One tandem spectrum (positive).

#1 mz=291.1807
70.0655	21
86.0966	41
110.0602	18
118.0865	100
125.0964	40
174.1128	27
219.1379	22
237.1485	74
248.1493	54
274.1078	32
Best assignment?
Mass differences fit 3 H2O to 237.1485. By mass alone: 125.0964 C8H13O+, 118.0865 C5H12NO2+, 110.0602 C6H8NO+, 86.0966 C5H12N+, 70.0655 C4H8N+. Often a marker: 86.0966 (leucine or isoleucine immonium), 70.0655 (proline immonium); isomers are possible. Observed at 150 s.
